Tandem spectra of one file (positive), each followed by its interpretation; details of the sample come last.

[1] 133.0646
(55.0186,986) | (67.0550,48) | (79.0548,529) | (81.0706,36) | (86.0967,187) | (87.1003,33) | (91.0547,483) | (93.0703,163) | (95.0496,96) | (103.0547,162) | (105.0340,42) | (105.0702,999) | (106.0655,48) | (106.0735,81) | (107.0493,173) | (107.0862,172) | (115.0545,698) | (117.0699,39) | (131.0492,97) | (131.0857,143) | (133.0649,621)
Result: Mass differences fit H2O to 115.0545, CO to 105.0702, C2H2O to 91.0547, C6H6 to 55.0186. Fragments with one fitting formula: 115.0545 C9H7+, 107.0493 C7H7O+, 105.0702 C8H9+, 103.0547 C8H7+, 95.0496 C6H7O+, 93.0703 C7H9+, 91.0547 C7H7+, 86.0967 C5H12N+, 79.0548 C6H7+, 55.0186 C3H3O+. No confident formula. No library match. tR 0.0 min.

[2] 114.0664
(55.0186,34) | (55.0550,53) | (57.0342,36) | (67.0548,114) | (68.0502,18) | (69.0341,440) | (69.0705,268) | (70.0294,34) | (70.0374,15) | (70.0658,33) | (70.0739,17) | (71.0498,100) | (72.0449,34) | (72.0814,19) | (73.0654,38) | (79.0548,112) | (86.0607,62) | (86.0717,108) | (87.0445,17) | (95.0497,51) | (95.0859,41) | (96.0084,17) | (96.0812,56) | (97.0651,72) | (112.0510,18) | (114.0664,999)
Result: Likely formula C4H7N3O ([M+H]+, ion C4H8N3O+). tR 0.2 min.

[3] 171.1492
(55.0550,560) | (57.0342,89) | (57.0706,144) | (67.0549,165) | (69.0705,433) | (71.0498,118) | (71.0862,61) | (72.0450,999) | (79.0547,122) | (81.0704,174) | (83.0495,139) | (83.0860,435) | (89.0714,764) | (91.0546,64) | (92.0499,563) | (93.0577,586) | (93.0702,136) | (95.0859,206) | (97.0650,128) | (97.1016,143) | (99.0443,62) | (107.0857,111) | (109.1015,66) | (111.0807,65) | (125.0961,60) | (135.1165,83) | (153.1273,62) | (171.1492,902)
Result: Likely formula C9H18N2O ([M+H]+, ion C9H19N2O+). tR 0.2 min.
Structure candidates for C9H18N2O [M+H]+, most likely first: 3-Cyclohexyl-1,1-dimethylurea, CN(C)C(=O)NC1CCCCC1, p=16%; something else, p=84%
Assigned peaks: 55.0550 C4H7+; 57.0342 C3H5O+; 57.0706 C4H9+; 67.0549 C5H7+; 69.0705 C5H9+; 71.0498 C4H7O+; 71.0862 C5H11+; 72.0450 C3H6NO+; 79.0547 C6H7+; 81.0704 C6H9+; 83.0495 C5H7O+; 83.0860 C6H11+; 89.0714 C3H9N2O+; 91.0546 C7H7+; 92.0499 C6H6N+; 93.0577 C6H7N+•; 93.0702 C7H9+; 95.0859 C7H11+; 97.0650 C6H9O+; 97.1016 C7H13+; 107.0857 C8H11+; 109.1015 C8H13+; 111.0807 C7H11O+; 125.0961 C8H13O+; 171.1492 C9H19N2O+ precursor

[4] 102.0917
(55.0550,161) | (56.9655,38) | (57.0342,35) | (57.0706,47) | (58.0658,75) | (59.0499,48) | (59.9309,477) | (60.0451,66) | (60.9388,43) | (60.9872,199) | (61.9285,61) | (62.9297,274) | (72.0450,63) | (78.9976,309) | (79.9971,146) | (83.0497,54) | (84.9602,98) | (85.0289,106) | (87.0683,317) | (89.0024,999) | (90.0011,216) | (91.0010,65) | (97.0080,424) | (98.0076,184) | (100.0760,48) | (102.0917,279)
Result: Ion formula probably C5H12NO+. Some main peaks are unassigned, so the spectrum may be mixed. tR 0.2 min.

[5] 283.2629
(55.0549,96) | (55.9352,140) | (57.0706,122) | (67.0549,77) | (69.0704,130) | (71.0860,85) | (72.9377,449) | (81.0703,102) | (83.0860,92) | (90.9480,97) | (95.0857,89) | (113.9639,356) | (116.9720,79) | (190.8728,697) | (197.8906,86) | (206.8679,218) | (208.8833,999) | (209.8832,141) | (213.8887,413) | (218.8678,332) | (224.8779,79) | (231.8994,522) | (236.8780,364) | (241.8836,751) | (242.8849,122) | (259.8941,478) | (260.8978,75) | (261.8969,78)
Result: Reads as inorganic or metal-containing ion. tR 0.2 min.

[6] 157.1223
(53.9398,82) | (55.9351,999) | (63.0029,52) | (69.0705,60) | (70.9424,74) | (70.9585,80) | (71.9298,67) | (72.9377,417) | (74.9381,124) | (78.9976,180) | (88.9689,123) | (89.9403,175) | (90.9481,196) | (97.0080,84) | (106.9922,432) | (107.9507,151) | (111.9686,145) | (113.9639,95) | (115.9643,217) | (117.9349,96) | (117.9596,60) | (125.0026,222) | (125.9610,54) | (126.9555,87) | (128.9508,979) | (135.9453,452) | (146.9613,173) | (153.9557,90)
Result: Ion formula probably C9H17O2+. This scan alone may not settle the call. Some main peaks are unassigned, so the spectrum may be mixed. tR 0.2 min.

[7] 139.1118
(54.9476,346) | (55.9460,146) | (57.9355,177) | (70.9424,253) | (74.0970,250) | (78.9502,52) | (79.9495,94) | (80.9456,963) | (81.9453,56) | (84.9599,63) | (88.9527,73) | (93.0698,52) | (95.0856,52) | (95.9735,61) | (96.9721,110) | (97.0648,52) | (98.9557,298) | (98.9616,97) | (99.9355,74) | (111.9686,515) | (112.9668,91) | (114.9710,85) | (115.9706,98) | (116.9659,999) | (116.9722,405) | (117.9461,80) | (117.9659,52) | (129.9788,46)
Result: Reads as inorganic or metal-containing ion. tR 0.2 min.

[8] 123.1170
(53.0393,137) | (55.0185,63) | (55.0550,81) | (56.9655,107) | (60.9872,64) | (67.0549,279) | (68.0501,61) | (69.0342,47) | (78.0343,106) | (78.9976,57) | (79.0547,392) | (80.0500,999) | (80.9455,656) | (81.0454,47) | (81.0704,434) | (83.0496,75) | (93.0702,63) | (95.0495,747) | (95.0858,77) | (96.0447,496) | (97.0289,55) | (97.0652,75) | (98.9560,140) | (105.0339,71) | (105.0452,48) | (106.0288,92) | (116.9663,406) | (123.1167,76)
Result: The ion is C9H15+. tR 0.2 min.

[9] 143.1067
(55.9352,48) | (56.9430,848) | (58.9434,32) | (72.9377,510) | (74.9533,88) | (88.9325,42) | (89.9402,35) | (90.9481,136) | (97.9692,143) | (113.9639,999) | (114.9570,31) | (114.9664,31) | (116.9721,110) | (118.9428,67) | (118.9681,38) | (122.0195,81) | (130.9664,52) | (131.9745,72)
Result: Reads as inorganic or metal-containing ion. tR 0.2 min.

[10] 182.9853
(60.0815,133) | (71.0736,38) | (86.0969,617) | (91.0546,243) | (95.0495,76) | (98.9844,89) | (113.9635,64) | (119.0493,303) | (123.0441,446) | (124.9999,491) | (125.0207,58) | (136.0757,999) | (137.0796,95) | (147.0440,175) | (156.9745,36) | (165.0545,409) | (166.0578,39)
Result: Likely iron adduct ion: FeC5H7N2O2+. This scan alone may not settle the call. tR 0.2 min.

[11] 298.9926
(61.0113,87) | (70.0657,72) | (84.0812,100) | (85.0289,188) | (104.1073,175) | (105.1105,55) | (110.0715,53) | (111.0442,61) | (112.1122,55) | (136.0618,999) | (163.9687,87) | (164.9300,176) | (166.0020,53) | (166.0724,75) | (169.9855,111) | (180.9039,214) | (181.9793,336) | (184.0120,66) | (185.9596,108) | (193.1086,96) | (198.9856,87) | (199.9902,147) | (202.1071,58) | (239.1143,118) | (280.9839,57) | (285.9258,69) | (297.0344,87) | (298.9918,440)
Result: Fragments with one fitting formula: 85.0289 C4H5O2+, 84.0812 C5H10N+, 70.0657 C4H8N+. No confident formula. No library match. tR 0.3 min.

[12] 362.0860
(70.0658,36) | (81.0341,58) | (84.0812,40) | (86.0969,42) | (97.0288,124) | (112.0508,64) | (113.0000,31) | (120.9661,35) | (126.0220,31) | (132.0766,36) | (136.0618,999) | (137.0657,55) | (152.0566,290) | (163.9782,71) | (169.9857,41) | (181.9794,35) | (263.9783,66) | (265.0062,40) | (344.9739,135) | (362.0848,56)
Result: Likely formula C11H16N5O7P ([M+H]+, ion C11H17N5O7P+). tR 0.4 min.
Structure candidates for C11H16N5O7P [M+H]+, most likely first: COP(=O)(O)OCC1OC(n2cnc3c(N)ncnc32)C(O)C1O, p=30%; COP(=O)(O)OC1C(CO)OC(n2cnc3c(N)ncnc32)C1O, p=4%; something else, p=66%
Assigned peaks: 81.0341 C5H5O+; 84.0812 C5H10N+; 86.0969 C5H12N+; 97.0288 C5H5O2+; 112.0508 C4H6N3O+; 169.9857 C2H5NO6P+; 362.0848 C11H17N5O7P+ precursor

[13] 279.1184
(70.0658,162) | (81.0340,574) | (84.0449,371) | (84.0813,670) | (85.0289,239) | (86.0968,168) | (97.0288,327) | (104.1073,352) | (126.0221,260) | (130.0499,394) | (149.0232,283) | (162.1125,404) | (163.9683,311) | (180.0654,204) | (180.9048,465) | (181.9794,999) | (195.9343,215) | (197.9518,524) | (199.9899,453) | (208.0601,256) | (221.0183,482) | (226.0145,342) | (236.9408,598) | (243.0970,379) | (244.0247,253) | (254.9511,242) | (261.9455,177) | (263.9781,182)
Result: Fragments with one fitting formula: 130.0499 C5H8NO3+, 104.1073 C5H14NO+, 97.0288 C5H5O2+, 86.0968 C5H12N+, 85.0289 C4H5O2+, 84.0813 C5H10N+, 84.0449 C4H6NO+, 81.0340 C5H5O+, 70.0658 C4H8N+. No confident formula. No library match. tR 0.4 min.

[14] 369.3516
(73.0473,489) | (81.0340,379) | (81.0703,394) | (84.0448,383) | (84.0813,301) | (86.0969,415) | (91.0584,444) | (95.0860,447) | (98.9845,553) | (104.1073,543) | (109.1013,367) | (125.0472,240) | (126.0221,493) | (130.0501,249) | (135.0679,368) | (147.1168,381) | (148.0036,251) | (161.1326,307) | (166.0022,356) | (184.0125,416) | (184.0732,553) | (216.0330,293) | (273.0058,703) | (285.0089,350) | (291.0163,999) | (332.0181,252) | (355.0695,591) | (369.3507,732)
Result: Fragments with one fitting formula: 161.1326 C12H17+, 147.1168 C11H15+, 130.0501 C5H8NO3+, 109.1013 C8H13+, 104.1073 C5H14NO+, 95.0860 C7H11+, 86.0969 C5H12N+, 84.0813 C5H10N+, 84.0448 C4H6NO+, 81.0703 C6H9+, 81.0340 C5H5O+. No confident formula. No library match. tR 0.4 min.

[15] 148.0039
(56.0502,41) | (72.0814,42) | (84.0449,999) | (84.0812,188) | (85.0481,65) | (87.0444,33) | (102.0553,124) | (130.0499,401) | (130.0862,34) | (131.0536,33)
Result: Ion formula probably C2H7NNaO3S+. This spectrum alone may not be enough to confirm it. Some main peaks are unassigned, so the spectrum may be mixed. tR 0.4 min.

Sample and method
Sample origin: Mus musculus
Mass spectrometer: Q Exactive
Study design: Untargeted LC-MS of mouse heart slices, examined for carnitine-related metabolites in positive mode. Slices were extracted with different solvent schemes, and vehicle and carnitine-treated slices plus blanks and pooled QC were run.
Extract: methanol-water (1:1)
Latitude and longitude as deposited: 35.19 N, 97.44 W
Method: C8 column, positive mode, Q Exactive
Material: heart slices
Dataset: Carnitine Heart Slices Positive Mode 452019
